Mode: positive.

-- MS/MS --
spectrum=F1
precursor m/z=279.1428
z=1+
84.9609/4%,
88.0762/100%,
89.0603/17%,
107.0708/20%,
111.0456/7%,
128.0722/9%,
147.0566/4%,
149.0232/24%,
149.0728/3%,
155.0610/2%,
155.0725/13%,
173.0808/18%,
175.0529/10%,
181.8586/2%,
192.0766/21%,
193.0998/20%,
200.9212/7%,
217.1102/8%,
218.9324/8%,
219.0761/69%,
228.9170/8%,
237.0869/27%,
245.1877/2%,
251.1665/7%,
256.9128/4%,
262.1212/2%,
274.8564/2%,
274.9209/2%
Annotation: Likely formula C13H18N4O3 ([M+H]+, ion C13H19N4O3+). (p = 0.87). Retention time: 58 s.
Peak formulas, by exact mass: 88.0762 C4H10NO+; 107.0708 C4H11O3+; 147.0566 C8H7N2O+; 149.0232 C8H5O3+; 192.0766 C9H10N3O2+; 219.0761 C11H11N2O3+

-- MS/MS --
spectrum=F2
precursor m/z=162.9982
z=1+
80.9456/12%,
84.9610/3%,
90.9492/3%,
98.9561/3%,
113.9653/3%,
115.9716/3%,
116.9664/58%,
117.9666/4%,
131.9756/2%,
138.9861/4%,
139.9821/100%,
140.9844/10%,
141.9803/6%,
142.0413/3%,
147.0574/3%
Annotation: Likely inorganic or metal-containing ion. (p = 0.80). Retention time: 47 s.

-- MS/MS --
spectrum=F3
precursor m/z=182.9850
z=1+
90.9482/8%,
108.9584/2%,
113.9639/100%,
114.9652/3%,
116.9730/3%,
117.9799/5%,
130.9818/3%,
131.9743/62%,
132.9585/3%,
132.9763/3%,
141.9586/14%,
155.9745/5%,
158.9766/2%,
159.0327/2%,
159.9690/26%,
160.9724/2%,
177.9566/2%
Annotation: Likely inorganic or metal-containing ion. (p = 0.80). Retention time: 48 s.

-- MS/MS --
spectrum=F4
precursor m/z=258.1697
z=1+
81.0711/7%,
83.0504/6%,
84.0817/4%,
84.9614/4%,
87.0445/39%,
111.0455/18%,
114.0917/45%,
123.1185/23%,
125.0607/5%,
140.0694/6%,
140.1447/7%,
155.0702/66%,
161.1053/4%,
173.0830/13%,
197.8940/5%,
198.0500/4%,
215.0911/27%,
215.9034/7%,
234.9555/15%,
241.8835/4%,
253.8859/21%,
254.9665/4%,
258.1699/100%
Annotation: Ion formula probably C13H24NO4+. This scan alone may not settle the call. (p = 0.70). Retention time: 52 s.
Candidates for C13H23NO4 [M+H]+, with the chance of each: 4-oxo-4-(2,2,6,6-tetramethylpiperidin-4-yl)oxybutanoic acid, CC1(C)CC(OC(=O)CCC(=O)O)CC(C)(C)N1 (0.11); something else (0.89)
Peak formulas, by exact mass: 81.0711 C6H9+; 84.0817 C5H10N+; 87.0445 C4H7O2+; 114.0917 C6H12NO+; 125.0607 C7H9O2+; 140.1447 C9H18N+; 258.1699 precursor

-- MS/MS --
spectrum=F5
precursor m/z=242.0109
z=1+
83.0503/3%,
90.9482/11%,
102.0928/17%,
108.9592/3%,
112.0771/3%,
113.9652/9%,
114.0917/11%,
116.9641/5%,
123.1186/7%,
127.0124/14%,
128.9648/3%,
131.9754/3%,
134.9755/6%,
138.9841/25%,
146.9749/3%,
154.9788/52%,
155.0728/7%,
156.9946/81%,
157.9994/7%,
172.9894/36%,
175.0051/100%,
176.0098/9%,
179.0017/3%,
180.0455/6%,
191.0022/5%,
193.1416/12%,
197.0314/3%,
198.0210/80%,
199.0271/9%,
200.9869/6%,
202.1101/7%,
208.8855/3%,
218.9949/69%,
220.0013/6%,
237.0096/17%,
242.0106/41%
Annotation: Probably not a sample metabolite as such: iron adduct ion, FeC8H12NO4+. (p = 0.91). Retention time: 50 s.

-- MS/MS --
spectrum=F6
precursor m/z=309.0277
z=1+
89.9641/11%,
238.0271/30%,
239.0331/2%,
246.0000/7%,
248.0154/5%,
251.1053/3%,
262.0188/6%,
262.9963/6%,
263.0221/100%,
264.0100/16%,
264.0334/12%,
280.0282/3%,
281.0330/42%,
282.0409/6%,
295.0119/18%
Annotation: Candidate ion formulas, none certain: C11H9N4O5S+ (60% of fragment height). Precursor loses CO to 281.0330, CH2O2 to 263.0221. Retention time: 45 s.

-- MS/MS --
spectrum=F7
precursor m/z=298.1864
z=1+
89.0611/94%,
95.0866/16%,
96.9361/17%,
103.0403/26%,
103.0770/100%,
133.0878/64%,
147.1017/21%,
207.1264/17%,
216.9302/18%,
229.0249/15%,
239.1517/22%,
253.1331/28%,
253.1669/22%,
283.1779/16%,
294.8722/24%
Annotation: Ion formula probably C12H28NO7+. This scan alone may not settle the call. Retention time: 58 s.

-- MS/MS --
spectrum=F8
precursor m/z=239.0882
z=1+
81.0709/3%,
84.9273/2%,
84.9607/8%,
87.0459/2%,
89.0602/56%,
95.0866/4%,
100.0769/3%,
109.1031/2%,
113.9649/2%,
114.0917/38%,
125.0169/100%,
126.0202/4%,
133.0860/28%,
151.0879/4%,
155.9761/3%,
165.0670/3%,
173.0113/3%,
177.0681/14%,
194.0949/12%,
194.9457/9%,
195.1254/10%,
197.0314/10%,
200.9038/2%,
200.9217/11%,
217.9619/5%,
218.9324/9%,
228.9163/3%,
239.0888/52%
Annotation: Ion formula C10H16NaO5+; adduct and structure open. Another ion of the same compound would help confirm this. Much of the strong signal is not assigned to this ion. Retention time: 55 s.

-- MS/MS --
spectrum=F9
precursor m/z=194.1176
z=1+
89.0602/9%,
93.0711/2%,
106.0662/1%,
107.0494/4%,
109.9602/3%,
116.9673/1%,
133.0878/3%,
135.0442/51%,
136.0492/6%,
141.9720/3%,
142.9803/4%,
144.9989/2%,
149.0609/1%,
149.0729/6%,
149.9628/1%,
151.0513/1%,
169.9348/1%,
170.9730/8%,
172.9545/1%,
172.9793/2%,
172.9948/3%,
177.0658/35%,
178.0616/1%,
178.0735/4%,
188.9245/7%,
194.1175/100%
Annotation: Ion formula C11H16NO2+; adduct and structure open. Retention time: 56 s.

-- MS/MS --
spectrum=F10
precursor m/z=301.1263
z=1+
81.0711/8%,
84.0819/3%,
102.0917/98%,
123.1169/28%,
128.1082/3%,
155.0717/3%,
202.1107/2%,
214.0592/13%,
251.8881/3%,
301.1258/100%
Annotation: Likely formula C13H18N4O3 ([M+Na]+, ion C13H18N4NaO3+). Another ion of the same compound would help confirm this. (p = 0.75). Retention time: 53 s.
Peak formulas, by exact mass: 81.0711 C6H9+; 102.0917 C5H12NO+; 123.1169 C9H15+; 214.0592 C9H9N3NaO2+; 301.1258 precursor

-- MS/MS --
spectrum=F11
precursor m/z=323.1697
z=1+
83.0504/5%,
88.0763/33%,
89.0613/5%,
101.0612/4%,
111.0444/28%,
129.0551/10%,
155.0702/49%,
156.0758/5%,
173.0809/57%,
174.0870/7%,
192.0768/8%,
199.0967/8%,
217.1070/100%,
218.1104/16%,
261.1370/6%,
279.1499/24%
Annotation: Ion formula probably C14H27O8+. (p = 0.89). Retention time: 53 s.
Peak formulas, by exact mass: 111.0444 C6H7O2+; 129.0551 C6H9O3+; 173.0809 C8H13O4+; 217.1070 C10H17O5+

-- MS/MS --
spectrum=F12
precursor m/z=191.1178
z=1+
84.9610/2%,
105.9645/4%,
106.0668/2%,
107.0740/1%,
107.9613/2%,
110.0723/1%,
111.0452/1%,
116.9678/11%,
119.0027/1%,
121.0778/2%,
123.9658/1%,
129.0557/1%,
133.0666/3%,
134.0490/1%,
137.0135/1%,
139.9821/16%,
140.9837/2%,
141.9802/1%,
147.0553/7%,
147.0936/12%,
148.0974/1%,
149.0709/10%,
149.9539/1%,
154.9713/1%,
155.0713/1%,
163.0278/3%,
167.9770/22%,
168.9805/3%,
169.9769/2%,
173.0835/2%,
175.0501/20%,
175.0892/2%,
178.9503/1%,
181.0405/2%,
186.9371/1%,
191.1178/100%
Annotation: Ion formula probably C11H15N2O+. This scan alone may not settle the call. Retention time: 59 s.

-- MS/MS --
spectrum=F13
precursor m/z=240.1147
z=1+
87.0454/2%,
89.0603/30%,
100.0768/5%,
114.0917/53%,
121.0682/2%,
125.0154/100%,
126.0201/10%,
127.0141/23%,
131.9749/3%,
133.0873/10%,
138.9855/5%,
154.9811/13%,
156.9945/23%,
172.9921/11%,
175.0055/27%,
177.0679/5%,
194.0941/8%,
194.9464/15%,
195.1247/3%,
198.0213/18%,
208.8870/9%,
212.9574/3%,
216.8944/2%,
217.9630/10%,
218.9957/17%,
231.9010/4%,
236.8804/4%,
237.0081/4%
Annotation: Low-mass fragments fit 100.0768 C5H10NO+. Retention time: 57 s.

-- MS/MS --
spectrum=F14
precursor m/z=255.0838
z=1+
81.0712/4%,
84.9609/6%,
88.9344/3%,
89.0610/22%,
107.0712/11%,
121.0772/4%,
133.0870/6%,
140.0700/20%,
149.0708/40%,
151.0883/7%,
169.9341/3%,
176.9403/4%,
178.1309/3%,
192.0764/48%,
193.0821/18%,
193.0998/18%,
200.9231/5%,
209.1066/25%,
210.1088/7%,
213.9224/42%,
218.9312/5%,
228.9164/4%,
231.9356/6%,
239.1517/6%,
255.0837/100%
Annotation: Low-mass fragments fit 133.0870 C6H13O3+, 107.0712 C4H11O3+. Retention time: 57 s.

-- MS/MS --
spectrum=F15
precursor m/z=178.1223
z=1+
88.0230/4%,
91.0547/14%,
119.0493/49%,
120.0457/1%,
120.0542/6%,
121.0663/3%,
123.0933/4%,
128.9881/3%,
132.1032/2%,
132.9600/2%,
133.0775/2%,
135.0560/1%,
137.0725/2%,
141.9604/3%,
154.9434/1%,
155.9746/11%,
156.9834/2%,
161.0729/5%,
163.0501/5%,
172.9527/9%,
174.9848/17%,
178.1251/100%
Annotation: Precursor loses C3H9N to 119.0493. Low-mass fragments fit 91.0547 C7H7+. Commonly read as 91.0547 (benzyl or tropylium), though other structures fit. Retention time: 50 s.

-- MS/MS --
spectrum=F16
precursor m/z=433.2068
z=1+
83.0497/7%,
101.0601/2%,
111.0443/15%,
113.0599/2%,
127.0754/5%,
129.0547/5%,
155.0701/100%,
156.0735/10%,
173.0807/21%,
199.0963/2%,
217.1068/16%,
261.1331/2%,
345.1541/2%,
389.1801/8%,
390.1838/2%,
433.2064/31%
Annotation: Tentatively 1,4,7,14,17,20-hexaoxacyclohexacosane-8,13,21,26-tetrone, O=C1CCCCC(=O)OCCOCCOC(=O)CCCCC(=O)OCCOCCO1 (C20H32O10, [M+H]+). Class: Carboxylic acids and derivatives. (p = 0.67). Retention time: 49 s.
Candidates for C20H32O10 [M+H]+, with the chance of each: 1,4,7,14,17,20-hexaoxacyclohexacosane-8,13,21,26-tetrone, O=C1CCCCC(=O)OCCOCCOC(=O)CCCCC(=O)OCCOCCO1 (0.67); something else (0.33)
Peak formulas, by exact mass: 83.0497 C5H7O+; 111.0443 C6H7O2+; 127.0754 C7H11O2+; 129.0547 C6H9O3+; 173.0807 C8H13O4+; 217.1068 C10H17O5+; 389.1801 C18H29O9+; 433.2064 precursor

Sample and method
Organism: Homo sapiens
Instrument: Q Exactive
Preparation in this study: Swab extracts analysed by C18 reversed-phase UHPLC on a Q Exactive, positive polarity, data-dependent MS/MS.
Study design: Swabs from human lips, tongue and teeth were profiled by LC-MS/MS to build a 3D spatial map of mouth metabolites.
Method: C18 RP-UHPLC, Q Exactive, positive mode
Material: mouth swab
Study: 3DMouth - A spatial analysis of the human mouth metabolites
